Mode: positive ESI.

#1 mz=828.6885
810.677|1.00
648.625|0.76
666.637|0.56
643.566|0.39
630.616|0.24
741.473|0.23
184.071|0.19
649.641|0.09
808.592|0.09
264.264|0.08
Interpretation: Neutral losses: H2O to 810.677, C6H10O5 to 666.637, C6H12O6 to 648.625. Retention 394 s.

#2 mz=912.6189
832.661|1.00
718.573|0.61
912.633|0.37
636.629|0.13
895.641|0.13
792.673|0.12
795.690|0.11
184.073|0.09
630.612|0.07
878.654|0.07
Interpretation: Probably SHexCer 42:2;O2, C48H91NO11S, as [M+Na]+. Retention 404 s.

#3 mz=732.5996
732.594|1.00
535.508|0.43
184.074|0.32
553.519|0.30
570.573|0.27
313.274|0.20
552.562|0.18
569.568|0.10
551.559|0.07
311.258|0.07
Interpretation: Tentative formulas, best first: C41H82NO9+ (87% of fragment height). The first would be C41H81NO9 as [M+H]+. Retention 423 s.

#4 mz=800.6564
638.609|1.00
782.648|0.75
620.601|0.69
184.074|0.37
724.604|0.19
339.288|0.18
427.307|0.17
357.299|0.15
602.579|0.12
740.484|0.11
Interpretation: Neutral losses: H2O to 782.648, C6H10O5 to 638.609. Retention 429 s.

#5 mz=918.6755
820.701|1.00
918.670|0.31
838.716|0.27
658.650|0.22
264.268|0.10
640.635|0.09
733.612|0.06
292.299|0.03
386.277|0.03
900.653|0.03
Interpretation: Ion C50H96NO11S+, likely [M+H]+ of C50H95NO11S; structure open. A better scan would help confirm this. Retention 434 s.

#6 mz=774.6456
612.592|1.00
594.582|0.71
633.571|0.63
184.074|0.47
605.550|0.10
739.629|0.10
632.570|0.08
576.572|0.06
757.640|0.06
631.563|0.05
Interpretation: Neutral losses: C6H10O5 to 612.592, C6H12O6 to 594.582. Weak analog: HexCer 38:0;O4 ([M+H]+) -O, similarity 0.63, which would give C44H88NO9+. Retention 451 s.

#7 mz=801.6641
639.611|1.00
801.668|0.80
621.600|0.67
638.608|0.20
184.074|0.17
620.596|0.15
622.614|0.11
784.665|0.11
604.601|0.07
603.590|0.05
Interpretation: Neutral losses: C6H10O5 to 639.611, C6H12O6 to 621.600. Probably HexCer 40:1;O3, C46H89NO9, as [M+H]+. What was isolated is the M+1 isotope of that ion. Retention 457 s.

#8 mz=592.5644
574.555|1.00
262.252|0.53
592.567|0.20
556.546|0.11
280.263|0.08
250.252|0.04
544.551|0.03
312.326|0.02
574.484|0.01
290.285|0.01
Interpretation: Neutral losses: H2O to 574.555, 2 H2O to 556.546. Tentatively the lipid Cer 38:2;O2 (C38H73NO3, [M+H]+). Retention 458 s.

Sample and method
Organism or sample type: Mus musculus
Treatment: control diet
Material: sciatic nerve
Genotype: wild type
Time: 36 weeks of age
Strain: BKS (C57BLKS/J)
Method: QTOF positive mode
Data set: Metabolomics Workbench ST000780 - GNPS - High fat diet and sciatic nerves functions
